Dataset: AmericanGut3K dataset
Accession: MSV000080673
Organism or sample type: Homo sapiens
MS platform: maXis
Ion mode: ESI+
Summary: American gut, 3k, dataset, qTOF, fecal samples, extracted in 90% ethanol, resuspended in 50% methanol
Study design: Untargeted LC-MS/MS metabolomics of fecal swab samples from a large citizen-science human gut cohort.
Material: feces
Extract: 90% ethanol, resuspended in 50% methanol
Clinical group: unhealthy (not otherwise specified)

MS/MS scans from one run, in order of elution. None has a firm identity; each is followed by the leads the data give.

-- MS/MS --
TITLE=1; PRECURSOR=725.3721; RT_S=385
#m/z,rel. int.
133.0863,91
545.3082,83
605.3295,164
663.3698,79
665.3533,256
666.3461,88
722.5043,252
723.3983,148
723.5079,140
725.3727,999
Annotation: Tentative composition C35H58NaO14+. A better scan would help confirm this.
Assigned peaks: 545.3082 C29H46NaO8+; 663.3698 C34H56NaO11+ (loss of CH2O3); 725.3727 precursor

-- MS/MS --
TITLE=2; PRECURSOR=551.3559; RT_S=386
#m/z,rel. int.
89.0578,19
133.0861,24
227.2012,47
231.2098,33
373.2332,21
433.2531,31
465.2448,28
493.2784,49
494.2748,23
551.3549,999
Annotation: Tentative composition C29H52NaO8+. Another ion of the same compound would help confirm this.
Assigned peaks: 227.2012 C14H27O2+; 231.2098 C17H27+; 373.2332 C21H34NaO4+; 433.2531 C23H38NaO6+; 465.2448 C23H38NaO8+ (loss of C6H14); 493.2784 C25H42NaO8+ (loss of C4H10); 551.3549 precursor

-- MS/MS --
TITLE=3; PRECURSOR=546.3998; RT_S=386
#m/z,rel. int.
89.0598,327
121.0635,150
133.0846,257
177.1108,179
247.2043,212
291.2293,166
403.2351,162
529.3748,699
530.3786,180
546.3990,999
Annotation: Tentatively CCCCCCCCCc1ccc(OCCOCCOCCOCCOCCOCCOCCO)cc1 or a related isomer (C29H52O8, [M+NH4]+).
Candidates for C29H52O8 [M+NH4]+, with the chance of each: CCCCCCC(C)(C)c1ccc(OCCOCCOCCOCCOCCOCCOCCO)cc1 0.21; CCCCCCCCCc1ccc(OCCOCCOCCOCCOCCOCCOCCO)cc1 0.12; not listed 0.67
Assigned peaks: 247.2043 C17H27O+; 529.3748 C29H53O8+ (loss of NH3); 546.3990 precursor

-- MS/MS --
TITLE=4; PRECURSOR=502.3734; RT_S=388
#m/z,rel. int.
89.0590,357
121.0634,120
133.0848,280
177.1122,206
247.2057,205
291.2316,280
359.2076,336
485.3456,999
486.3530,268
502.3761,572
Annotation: C27H52NO7+; most likely C27H48O7 as [M+NH4]+. No structure assigned.
Candidates for C27H48O7 [M+NH4]+, with the chance of each: CCCCCCC(C)(C)c1ccc(OCCOCCOCCOCCOCCOCCO)cc1 0.50; not listed 0.50
Assigned peaks: 247.2057 C17H27O+; 359.2076 C18H31O7+; 485.3456 C27H49O7+ (loss of NH3); 502.3761 precursor

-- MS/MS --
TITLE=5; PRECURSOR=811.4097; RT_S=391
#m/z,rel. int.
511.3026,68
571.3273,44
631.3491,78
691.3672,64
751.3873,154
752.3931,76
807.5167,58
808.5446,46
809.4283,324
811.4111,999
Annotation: Tentative composition C39H64NaO16+. A better scan would help confirm this.

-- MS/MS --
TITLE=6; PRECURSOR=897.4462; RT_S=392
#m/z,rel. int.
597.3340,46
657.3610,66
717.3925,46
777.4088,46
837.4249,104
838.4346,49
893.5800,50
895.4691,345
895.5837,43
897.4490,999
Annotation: Tentative composition C43H70NaO18+. A better scan would help confirm this.

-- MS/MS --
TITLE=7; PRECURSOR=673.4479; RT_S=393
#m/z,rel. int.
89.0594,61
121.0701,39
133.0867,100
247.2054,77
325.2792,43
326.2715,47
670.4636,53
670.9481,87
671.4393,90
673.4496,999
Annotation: Tentative composition C36H65O11+. A better scan would help confirm this.

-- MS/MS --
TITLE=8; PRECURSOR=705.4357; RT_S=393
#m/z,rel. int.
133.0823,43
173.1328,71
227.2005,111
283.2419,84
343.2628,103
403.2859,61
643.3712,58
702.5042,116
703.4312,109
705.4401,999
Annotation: By mass alone: 173.1328 C13H17+. No formula scored well. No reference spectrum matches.

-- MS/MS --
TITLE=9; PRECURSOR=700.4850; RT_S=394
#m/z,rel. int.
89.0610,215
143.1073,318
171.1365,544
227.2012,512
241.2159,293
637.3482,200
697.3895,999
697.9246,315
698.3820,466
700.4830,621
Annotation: Tentative composition C34H70NO13+. A better scan would help confirm this.

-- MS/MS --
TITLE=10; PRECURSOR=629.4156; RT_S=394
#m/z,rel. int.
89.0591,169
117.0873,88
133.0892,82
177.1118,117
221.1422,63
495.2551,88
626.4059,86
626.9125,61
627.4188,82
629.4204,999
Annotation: By mass alone: 89.0591 C4H9O2+. No formula scored well. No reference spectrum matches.

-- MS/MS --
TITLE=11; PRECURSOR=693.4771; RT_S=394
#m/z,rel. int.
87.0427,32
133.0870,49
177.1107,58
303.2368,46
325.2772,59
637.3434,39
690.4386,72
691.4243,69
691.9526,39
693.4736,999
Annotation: Tentative composition C36H69O12+. A better scan would help confirm this.

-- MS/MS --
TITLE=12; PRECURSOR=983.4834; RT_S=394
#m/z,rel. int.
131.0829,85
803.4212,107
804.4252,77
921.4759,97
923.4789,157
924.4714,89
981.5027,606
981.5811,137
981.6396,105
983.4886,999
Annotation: Losses from the precursor: C6H12O6 to 803.4212. No formula scored well. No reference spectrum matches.

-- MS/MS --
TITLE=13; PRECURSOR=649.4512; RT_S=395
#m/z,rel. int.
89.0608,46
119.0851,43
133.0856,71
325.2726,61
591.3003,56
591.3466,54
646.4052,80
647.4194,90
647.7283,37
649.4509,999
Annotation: Tentative composition C32H66NaO11+. A better scan would help confirm this.

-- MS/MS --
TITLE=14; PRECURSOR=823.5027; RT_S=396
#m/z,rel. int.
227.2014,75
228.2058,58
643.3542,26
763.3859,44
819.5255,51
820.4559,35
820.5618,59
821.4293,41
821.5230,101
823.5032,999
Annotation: Ion formula C39H76NaO16+; adduct and structure open. Another ion of the same compound would help confirm this.

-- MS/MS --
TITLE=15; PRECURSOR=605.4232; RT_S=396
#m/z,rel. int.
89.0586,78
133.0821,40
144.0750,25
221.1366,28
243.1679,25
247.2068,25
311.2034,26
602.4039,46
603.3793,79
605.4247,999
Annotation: Tentative composition C30H62NaO10+. A better scan would help confirm this.

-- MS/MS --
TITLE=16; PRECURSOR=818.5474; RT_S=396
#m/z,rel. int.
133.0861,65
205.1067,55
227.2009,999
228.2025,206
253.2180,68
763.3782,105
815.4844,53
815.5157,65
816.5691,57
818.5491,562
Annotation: C39H80NO16+; most likely C39H76O16 as [M+NH4]+. No structure assigned. A better scan would help confirm this.
Candidates for C39H76O16 [M+NH4]+, with the chance of each: CCCCCCCCCCCC(=O)OCCOCCOCCOCCOCCOCCOCCOCCOCCOCCOCCOCCOCC(=O)OC 0.30; CCCCCCCCCCCC(=O)OCCOCCOCCOCCOCCOCCOCCOCCOCCOCCOCCOCCOCCC(=O)O 0.18; not listed 0.52
Assigned peaks: 205.1067 C9H17O5+; 227.2009 C14H27O2+; 818.5491 precursor

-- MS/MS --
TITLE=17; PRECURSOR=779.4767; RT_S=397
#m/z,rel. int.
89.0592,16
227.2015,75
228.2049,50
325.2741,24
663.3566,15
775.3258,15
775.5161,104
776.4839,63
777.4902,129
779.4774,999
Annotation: By mass alone: 89.0592 C4H9O2+. No formula scored well. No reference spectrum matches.

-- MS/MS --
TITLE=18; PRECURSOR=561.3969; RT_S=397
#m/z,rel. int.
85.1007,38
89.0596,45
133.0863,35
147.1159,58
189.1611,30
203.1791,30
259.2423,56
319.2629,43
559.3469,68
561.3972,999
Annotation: Tentative composition C28H58NaO9+. A better scan would help confirm this.

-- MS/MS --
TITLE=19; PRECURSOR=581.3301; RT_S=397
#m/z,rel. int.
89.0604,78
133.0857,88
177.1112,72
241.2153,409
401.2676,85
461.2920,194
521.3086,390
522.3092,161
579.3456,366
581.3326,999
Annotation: Tentative composition C31H49O10+. A better scan would help confirm this.
Assigned peaks: 89.0604 C4H9O2+; 241.2153 C15H29O2+; 401.2676 C25H37O4+; 521.3086 C29H45O8+ (loss of C2H4O2); 581.3326 precursor

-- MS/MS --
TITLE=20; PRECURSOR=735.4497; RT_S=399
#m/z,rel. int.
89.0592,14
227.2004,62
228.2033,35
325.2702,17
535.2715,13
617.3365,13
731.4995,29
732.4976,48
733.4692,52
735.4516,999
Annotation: Tentative composition C35H68NaO14+. Another ion of the same compound would help confirm this.

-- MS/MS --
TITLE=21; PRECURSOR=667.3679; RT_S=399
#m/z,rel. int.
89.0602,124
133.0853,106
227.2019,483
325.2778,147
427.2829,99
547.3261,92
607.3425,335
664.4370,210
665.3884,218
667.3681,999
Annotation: By mass alone: 89.0602 C4H9O2+. No formula scored well. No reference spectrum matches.

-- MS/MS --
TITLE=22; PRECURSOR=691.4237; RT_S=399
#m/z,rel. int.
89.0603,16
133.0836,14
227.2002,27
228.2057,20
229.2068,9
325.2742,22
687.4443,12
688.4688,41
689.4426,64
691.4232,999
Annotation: Tentative composition C33H64NaO13+. Another ion of the same compound would help confirm this.

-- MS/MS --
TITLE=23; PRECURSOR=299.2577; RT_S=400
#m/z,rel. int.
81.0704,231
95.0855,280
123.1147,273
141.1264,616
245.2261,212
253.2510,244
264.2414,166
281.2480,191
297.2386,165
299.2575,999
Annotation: C18H35O3+; most likely C18H34O3 as [M+H]+. No structure assigned.
Candidates for C18H34O3 [M+H]+, with the chance of each: 10-Oxooctadecanoic acid, CCCCCCCCC(=O)CCCCCCCCC(=O)O 0.28; FA 18:1+1O, CCCCCCCCC1OC1CCCCCCCC(=O)O 0.05; not listed 0.67
Assigned peaks: 81.0704 C6H9+; 95.0855 C7H11+; 141.1264 C9H17O+; 245.2261 C18H29+ (loss of 3 H2O); 253.2510 C17H33O+ (loss of CH2O2); 281.2480 C18H33O2+ (loss of H2O); 299.2575 precursor

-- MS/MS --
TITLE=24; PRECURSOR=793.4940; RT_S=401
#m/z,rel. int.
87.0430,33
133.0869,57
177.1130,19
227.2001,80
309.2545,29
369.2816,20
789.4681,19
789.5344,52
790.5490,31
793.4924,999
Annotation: Ion formula C38H74NaO15+; adduct and structure open. Another ion of the same compound would help confirm this.

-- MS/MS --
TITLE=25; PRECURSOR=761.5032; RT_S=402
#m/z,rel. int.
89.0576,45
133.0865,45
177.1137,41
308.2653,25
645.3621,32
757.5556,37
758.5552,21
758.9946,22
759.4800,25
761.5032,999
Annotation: Tentative composition C40H73O13+. A better scan would help confirm this.

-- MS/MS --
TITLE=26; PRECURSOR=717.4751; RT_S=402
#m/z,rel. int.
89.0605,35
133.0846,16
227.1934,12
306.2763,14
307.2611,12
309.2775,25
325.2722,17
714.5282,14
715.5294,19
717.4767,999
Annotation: Tentative composition C38H69O12+. A better scan would help confirm this.

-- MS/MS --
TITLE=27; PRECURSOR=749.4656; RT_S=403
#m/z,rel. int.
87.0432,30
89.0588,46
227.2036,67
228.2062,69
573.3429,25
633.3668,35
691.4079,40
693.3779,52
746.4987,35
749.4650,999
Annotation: Ion formula C36H70NaO14+; adduct and structure open. Another ion of the same compound would help confirm this.

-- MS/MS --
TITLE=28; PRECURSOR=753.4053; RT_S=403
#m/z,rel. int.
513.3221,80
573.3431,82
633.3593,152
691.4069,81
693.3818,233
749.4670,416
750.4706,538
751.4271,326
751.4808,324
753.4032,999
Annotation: Losses from the precursor: C2H4O2 to 693.3818, C6H12O6 to 573.3431. No formula scored well. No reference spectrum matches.

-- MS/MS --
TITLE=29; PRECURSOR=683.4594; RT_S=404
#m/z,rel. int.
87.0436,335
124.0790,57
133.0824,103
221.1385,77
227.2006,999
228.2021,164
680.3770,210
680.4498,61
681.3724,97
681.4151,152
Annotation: Tentative composition C34H67O13+.
Assigned peaks: 87.0436 C4H7O2+; 221.1385 C10H21O5+; 227.2006 C14H27O2+

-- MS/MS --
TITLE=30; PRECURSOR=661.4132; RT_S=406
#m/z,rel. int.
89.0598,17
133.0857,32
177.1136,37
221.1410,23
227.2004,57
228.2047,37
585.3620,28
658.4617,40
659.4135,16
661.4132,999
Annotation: Tentative composition C34H61O12+. A better scan would help confirm this.
